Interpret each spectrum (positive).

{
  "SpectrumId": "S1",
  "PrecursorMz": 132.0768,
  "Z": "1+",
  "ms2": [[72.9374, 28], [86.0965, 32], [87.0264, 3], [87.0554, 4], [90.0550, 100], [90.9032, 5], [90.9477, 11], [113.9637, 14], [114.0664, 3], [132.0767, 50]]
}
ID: [M+H]+ of C4H9N3O2, probably Creatine, CN(CC(=O)O)C(=N)N. It comes off at 0.4 min.
Assigned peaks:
  90.0550 C3H8NO2+
  132.0767 C4H10N3O2+ (precursor)
Structure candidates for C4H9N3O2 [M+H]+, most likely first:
  0.87 Creatine, CN(CC(=O)O)C(=N)N
  0.13 not listed

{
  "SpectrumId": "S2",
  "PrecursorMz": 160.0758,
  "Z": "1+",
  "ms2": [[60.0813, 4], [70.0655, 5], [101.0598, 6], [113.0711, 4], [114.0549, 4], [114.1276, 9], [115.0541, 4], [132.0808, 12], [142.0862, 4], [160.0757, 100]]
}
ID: Likely formula C10H9NO ([M+H]+, ion C10H10NO+). It comes off at 0.4 min.

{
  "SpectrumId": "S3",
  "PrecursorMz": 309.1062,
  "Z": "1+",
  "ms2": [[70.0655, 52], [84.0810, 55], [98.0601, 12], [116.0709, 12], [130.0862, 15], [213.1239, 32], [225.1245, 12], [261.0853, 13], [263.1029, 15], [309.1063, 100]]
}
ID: Fragments with one fitting formula: 130.0862 C6H12NO2+, 116.0709 C5H10NO2+, 98.0601 C5H8NO+, 84.0810 C5H10N+, 70.0655 C4H8N+. It comes off at 0.4 min.

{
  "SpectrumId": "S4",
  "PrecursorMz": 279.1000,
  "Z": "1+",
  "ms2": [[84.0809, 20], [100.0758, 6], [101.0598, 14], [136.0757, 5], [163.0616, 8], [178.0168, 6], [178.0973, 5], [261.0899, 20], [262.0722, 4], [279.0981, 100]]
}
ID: Ranked ion formulas (unconfirmed): C10H19N2O5S+ (58% of fragment height); C12H16N4O2P+ (69% of fragment height). Precursor loses H2O to 261.0899. Fragments with one fitting formula: 136.0757 C8H10NO+, 101.0598 C5H9O2+, 100.0758 C5H10NO+, 84.0809 C5H10N+. It comes off at 0.4 min.

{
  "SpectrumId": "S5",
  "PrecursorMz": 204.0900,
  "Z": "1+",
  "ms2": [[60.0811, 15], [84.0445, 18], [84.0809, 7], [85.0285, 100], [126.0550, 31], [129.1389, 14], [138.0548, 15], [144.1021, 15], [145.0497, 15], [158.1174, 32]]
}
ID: Fragments with one fitting formula: 138.0548 C7H8NO2+, 84.0809 C5H10N+, 84.0445 C4H6NO+, 60.0811 C3H10N+. It comes off at 0.5 min.

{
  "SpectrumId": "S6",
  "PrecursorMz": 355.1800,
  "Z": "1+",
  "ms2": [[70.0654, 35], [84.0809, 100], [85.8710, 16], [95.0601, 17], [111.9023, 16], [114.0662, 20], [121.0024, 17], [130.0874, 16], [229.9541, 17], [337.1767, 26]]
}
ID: Ranked ion formulas (unconfirmed): C24H23N2O+ (41% of fragment height). Fragments with one fitting formula: 114.0662 C4H8N3O+, 95.0601 C5H7N2+, 84.0809 C5H10N+, 70.0654 C4H8N+. It comes off at 0.5 min.

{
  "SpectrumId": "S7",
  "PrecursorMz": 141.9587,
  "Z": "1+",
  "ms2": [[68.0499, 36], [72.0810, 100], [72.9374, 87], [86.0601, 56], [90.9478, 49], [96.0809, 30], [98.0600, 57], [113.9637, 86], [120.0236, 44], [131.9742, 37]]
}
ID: Reads as iron adduct ion (FeC3H4NO2+). This scan alone may not settle the call. It comes off at 0.4 min.

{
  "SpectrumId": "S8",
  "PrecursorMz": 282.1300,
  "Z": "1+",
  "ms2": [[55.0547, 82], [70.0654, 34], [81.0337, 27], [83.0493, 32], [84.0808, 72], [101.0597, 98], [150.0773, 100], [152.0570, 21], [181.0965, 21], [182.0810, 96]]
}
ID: Fragments with one fitting formula: 150.0773 C6H8N5+, 101.0597 C5H9O2+, 84.0808 C5H10N+, 83.0493 C5H7O+, 81.0337 C5H5O+, 70.0654 C4H8N+, 55.0547 C4H7+. It comes off at 0.4 min.

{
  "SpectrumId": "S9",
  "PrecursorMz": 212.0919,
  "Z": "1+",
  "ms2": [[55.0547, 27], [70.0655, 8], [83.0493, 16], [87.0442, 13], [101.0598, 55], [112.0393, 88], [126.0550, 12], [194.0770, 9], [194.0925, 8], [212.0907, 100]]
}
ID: Likely formula C10H13NO4 ([M+H]+, ion C10H14NO4+). It comes off at 0.4 min.
Assigned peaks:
  55.0547 C4H7+
  70.0655 C4H8N+
  83.0493 C5H7O+
  87.0442 C4H7O2+
  101.0598 C5H9O2+
  112.0393 C5H6NO2+
  126.0550 C6H8NO2+
  212.0907 C10H14NO4+ (precursor)

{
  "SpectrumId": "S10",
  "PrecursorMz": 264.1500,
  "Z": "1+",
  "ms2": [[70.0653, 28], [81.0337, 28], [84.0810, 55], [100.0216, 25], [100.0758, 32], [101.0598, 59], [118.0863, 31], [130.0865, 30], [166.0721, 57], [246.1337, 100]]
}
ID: Fragments with one fitting formula: 84.0810 C5H10N+, 70.0653 C4H8N+. It comes off at 0.4 min.

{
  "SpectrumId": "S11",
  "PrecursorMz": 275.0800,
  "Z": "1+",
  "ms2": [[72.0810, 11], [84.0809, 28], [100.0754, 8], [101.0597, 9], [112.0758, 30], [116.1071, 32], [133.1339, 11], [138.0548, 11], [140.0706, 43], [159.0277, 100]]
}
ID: Ranked ion formulas (unconfirmed): C9H15N4O4S+ (78% of fragment height). Fragments with one fitting formula: 140.0706 C7H10NO2+, 138.0548 C7H8NO2+, 116.1071 C6H14NO+, 112.0758 C6H10NO+, 101.0597 C5H9O2+, 100.0754 C5H10NO+, 84.0809 C5H10N+, 72.0810 C4H10N+. It comes off at 0.5 min.

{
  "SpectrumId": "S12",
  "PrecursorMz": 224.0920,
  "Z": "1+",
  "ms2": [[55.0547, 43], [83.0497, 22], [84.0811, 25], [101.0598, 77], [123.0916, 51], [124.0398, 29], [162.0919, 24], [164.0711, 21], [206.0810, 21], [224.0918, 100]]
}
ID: Ion formula probably C11H14NO4+. It comes off at 0.5 min.
Assigned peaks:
  55.0547 C4H7+
  83.0497 C5H7O+
  84.0811 C5H10N+
  101.0598 C5H9O2+
  124.0398 C6H6NO2+
  162.0919 C10H12NO+
  164.0711 C9H10NO2+
  206.0810 C11H12NO3+
  224.0918 C11H14NO4+ (precursor)

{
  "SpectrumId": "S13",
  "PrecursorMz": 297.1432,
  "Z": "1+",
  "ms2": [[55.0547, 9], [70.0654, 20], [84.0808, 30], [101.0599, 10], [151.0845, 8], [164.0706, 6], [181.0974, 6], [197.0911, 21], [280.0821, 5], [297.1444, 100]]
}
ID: Likely formula C14H20N2O5 ([M+H]+, ion C14H21N2O5+). Likely class: Carboxylic acids and derivatives. This scan alone may not settle the call. It comes off at 0.5 min.
Assigned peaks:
  55.0547 C4H7+
  70.0654 C4H8N+
  84.0808 C5H10N+
  101.0599 C5H9O2+
  164.0706 C9H10NO2+
  181.0974 C9H13N2O2+
  197.0911 C9H13N2O3+
  297.1444 C14H21N2O5+ (precursor)
Structure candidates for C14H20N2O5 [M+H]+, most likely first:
  0.05 CC(=O)NC(CCCCn1cc(O)c(=O)cc1C)C(=O)O (in silico)
  0.04 CC(=O)NC(CCCCn1ccc(=O)c(O)c1C)C(=O)O (in silico)
  0.03 CC(=O)NC(CCCCNCC(=O)c1ccco1)C(=O)O (in silico)
  0.88 not listed

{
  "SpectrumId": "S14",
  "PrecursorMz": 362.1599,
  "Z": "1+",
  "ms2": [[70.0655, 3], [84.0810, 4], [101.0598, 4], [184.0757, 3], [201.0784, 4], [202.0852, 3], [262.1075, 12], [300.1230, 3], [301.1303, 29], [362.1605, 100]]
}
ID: Ranked ion formulas (unconfirmed): C19H24NO6+ (72% of fragment height). Under C19H24NO6+: fragment formulas: 300.1230 C17H18NO4+, 262.1075 C14H16NO4+, 184.0757 C12H10NO+, 101.0598 C5H9O2+. It comes off at 0.5 min.

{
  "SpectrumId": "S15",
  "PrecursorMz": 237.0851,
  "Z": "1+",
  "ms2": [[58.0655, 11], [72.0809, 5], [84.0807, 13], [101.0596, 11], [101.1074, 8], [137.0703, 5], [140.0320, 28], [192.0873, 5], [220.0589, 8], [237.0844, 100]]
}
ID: Ion formula probably C9H14N2NaO4+. It comes off at 0.5 min.
Assigned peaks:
  58.0655 C3H8N+
  72.0809 C4H10N+
  84.0807 C5H10N+
  101.0596 C5H9O2+
  101.1074 C5H13N2+
  137.0703 C7H9N2O+
  140.0320 C4H7NNaO3+
  220.0589 C9H11NNaO4+
  237.0844 C9H14N2NaO4+ (precursor)

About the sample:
Organism: Rattus
Acquired on: Q Exactive
Preparation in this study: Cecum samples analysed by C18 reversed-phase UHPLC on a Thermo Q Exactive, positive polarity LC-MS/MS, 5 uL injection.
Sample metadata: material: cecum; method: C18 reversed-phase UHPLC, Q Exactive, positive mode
Data set: SEED - Rat Cecum
Repository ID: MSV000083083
